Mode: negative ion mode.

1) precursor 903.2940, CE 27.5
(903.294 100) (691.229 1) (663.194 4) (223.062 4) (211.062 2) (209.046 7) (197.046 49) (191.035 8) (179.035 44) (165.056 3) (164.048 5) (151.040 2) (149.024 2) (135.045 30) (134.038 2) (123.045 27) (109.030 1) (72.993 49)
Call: Small ions: 123.045 C7H7O2-, 72.993 C2HO3-. No confident formula. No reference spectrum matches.

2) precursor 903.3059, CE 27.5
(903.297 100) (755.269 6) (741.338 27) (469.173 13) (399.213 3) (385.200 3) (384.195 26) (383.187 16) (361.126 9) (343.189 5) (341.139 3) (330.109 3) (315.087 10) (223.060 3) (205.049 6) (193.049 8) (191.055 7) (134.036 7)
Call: No confident formula. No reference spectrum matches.

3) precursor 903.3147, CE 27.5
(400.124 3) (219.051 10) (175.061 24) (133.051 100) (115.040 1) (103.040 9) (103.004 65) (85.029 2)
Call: Small ions: 103.040 C4H7O3-, 103.004 C3H3O4-. No confident formula. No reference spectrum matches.

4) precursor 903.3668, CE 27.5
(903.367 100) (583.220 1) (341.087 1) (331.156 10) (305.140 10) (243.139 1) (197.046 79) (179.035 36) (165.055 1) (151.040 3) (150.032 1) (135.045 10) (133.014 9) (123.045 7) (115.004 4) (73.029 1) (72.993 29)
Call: Small ions: 123.045 C7H7O2-, 115.004 C4H3O4-, 72.993 C2HO3-. No confident formula. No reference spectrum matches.

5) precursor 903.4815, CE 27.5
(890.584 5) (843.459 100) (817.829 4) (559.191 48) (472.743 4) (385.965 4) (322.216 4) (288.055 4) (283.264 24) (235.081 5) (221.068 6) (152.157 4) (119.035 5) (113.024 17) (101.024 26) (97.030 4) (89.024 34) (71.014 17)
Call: Precursor loses C2H4O2 to 843.459. Small ions: 113.024 C5H5O3-, 101.024 C4H5O3-, 89.024 C3H5O3-, 71.014 C3H3O2-. No confident formula. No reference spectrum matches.

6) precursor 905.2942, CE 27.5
(519.172 100)[C22H31O14-] (385.116 6)[C17H21O10-] (353.088 3) (265.072 13)[C13H13O6-] (237.077 3) (223.061 43)[C11H11O5-] (221.082 5)[C12H13O4-] (208.038 11)[C10H8O5-•] (205.051 56)[C11H9O4-] (191.056 12)[C7H11O6-] (190.027 18)[C10H6O4-•] (179.072 5)[C10H11O3-] (164.048 17)[C9H8O3-•] (151.061 3) (149.024 3) (101.024 2) (89.025 3) (71.014 3)
Call: Tentative composition C39H53O24-.

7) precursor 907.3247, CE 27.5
(907.322 14)[C43H55O21- precursor] (667.225 10)[C31H39O16-] (463.162 94)[C23H27O10-] (443.156 66)[C20H27O11-] (223.061 11)[C11H11O5-] (222.053 11)[C11H10O5-•] (205.051 9)[C11H9O4-] (195.066 5)[C10H11O4-] (190.028 6) (183.066 4)[C9H11O4-] (179.071 66)[C10H11O3-] (166.027 6) (164.048 100)[C9H8O3-•] (149.024 19)[C8H5O3-] (113.024 7)[C5H5O3-] (89.024 6)[C3H5O3-] (72.993 9)[C2HO3-] (71.014 5)[C3H3O2-]
Call: Tentative composition C43H55O21-.

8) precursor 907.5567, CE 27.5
(391.226 48)[C19H36O6P-] (255.233 100)[C16H31O2-] (152.996 14)[C3H6O5P-]
Call: Likely the lipid PI 36:2 (C45H83O13P, [M+HCOO]-).

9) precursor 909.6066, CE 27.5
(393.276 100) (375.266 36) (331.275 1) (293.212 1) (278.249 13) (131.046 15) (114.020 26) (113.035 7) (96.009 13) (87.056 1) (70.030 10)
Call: Small ions: 114.020 C4H4NO3-, 113.035 C4H5N2O2-, 96.009 C4H2NO2-, 70.030 C3H4NO-. No confident formula. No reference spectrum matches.

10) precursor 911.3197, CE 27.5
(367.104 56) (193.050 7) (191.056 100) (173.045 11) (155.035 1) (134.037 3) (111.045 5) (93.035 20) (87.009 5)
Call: Small ions: 93.035 C6H5O-, 87.009 C3H3O3-. No confident formula. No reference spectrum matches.

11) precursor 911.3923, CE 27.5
(463.161 100)[C23H27O10-] (447.224 37)[C21H35O10-] (315.183 5) (237.077 4) (223.061 73)[C11H11O5-] (222.055 5) (208.038 54)[C10H8O5-•] (193.013 2) (180.043 2) (179.071 33)[C10H11O3-] (164.048 47)[C9H8O3-•] (163.040 2) (161.045 3) (152.011 3) (149.024 8)[C8H5O3-] (113.024 3) (101.024 6)[C4H5O3-] (71.014 6)[C3H3O2-]
Call: Tentative composition C44H63O20-.

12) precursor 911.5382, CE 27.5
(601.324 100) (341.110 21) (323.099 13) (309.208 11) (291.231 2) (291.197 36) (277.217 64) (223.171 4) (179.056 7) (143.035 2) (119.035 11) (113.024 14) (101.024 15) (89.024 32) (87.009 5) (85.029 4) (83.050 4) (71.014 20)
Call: Small ions: 113.024 C5H5O3-, 101.024 C4H5O3-, 89.024 C3H5O3-, 71.014 C3H3O2-. No confident formula. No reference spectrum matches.

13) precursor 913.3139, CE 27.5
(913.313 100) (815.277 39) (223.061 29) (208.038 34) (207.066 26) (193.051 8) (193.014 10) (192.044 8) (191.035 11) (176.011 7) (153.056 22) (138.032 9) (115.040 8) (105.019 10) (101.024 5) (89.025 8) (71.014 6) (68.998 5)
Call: Small ions: 153.056 C8H9O3-, 115.040 C5H7O3-, 105.019 C3H5O4-, 101.024 C4H5O3-, 89.025 C3H5O3-, 71.014 C3H3O2-. No confident formula. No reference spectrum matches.

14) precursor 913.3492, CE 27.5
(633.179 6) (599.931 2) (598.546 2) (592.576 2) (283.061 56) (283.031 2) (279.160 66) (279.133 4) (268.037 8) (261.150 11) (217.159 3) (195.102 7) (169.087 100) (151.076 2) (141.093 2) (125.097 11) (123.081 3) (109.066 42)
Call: Small ions: 125.097 C8H13O-, 109.066 C7H9O-. No confident formula. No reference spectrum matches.

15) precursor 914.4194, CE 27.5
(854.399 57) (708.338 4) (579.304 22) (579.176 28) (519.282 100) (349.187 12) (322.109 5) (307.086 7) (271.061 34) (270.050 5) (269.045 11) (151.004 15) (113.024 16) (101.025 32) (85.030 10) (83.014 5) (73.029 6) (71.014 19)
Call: Precursor loses C2H4O2 to 854.399. Small ions: 113.024 C5H5O3-, 101.025 C4H5O3-, 85.030 C4H5O2-, 73.029 C3H5O2-, 71.014 C3H3O2-. No confident formula. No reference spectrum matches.

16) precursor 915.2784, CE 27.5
(367.104 68)[C17H19O9-] (193.051 100)[C10H9O4-] (191.056 25)[C7H11O6-] (173.046 7)[C7H9O5-] (155.035 3) (149.061 10)[C9H9O2-] (134.037 35)[C8H6O2-•] (117.034 3) (111.045 2) (93.034 5)[C6H5O-] (87.009 1)
Call: Tentative composition C40H51O24-.

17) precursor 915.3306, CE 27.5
(915.329 100)[C45H55O20- precursor] (675.231 44)[C33H39O15-] (265.072 3) (237.077 3) (223.061 16)[C11H11O5-] (222.053 3) (209.045 2) (208.037 3) (207.029 3) (205.051 80)[C11H9O4-] (191.036 11)[C10H7O4-] (190.027 60)[C10H6O4-•] (179.072 4)[C10H11O3-] (176.011 4) (175.003 7) (164.048 19)[C9H8O3-•] (163.040 6)[C9H7O3-] (149.025 8)[C8H5O3-]
Call: Tentative composition C45H55O20-.

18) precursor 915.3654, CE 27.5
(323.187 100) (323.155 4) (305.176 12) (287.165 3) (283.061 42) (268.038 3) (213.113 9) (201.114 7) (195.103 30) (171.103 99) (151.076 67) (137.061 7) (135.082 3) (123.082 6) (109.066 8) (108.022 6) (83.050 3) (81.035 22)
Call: Small ions: 171.103 C9H15O3-, 123.082 C8H11O-, 109.066 C7H9O-, 81.035 C5H5O-. No confident formula. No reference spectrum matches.

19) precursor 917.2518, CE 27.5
(283.061 100)[C16H11O5-] (268.038 36)[C15H8O5-•]
Call: Tentative composition C46H45O20-.

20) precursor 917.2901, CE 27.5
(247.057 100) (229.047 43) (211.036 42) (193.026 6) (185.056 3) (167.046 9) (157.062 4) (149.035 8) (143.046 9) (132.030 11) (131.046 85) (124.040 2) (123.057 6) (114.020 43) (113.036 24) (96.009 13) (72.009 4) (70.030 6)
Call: Small ions: 143.046 C5H7N2O3-, 123.057 C6H7N2O-, 114.020 C4H4NO3-, 113.036 C4H5N2O2-, 96.009 C4H2NO2-, 70.030 C3H4NO-. No confident formula. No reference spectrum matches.

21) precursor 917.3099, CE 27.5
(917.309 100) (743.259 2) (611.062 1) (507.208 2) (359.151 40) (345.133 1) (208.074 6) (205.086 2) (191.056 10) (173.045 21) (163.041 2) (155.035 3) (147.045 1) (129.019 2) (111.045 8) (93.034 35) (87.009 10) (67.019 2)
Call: Small ions: 111.045 C6H7O2-, 93.034 C6H5O-, 87.009 C3H3O3-, 67.019 C4H3O-. No confident formula. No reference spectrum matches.

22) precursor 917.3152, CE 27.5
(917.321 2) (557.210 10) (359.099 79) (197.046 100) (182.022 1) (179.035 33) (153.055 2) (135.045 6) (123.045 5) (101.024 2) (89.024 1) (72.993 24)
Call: Small ions: 123.045 C7H7O2-, 72.993 C2HO3-. No confident formula. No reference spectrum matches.

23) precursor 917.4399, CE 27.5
(415.235 36)[C21H35O8-] (413.218 3) (221.067 39)[C8H13O7-] (203.056 7)[C8H11O6-] (161.046 46)[C6H9O5-] (149.045 23)[C5H9O5-] (143.035 8)[C6H7O4-] (131.035 10)[C5H7O4-] (125.024 2) (119.035 13)[C4H7O4-] (113.025 35)[C5H5O3-] (101.024 91)[C4H5O3-] (89.024 17)[C3H5O3-] (87.009 4) (85.029 10)[C4H5O2-] (83.014 16)[C4H3O2-] (73.029 100)[C3H5O2-] (71.014 41)[C3H3O2-]
Call: Tentative composition C44H69O20-.

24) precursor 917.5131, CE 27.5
(917.503 6)[C46H77O18- precursor] (857.493 22)[C44H73O16- loss of C2H4O2] (675.363 16) (657.351 9)[C33H53O13-] (597.276 12)[C26H45O15-] (579.266 15)[C26H43O14-] (415.146 9)[C15H27O13-] (397.136 32)[C15H25O12-] (379.124 7)[C15H23O11-] (277.217 56)[C18H29O2-] (199.134 100)[C11H19O3-] (181.123 8)[C11H17O2-] (125.024 5)[C6H5O3-] (119.035 6)[C4H7O4-] (113.025 8)[C5H5O3-] (101.024 11)[C4H5O3-] (89.024 18)[C3H5O3-] (71.014 10)[C3H3O2-]
Call: Tentative composition C46H77O18-.

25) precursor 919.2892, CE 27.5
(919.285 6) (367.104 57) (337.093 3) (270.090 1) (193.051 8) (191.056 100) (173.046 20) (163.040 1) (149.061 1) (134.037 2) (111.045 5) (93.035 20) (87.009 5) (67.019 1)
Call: Small ions: 111.045 C6H7O2-, 93.035 C6H5O-, 87.009 C3H3O3-. No confident formula. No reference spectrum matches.

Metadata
Study organism: Coptis chinensis
Instrument: Q Exactive
Study: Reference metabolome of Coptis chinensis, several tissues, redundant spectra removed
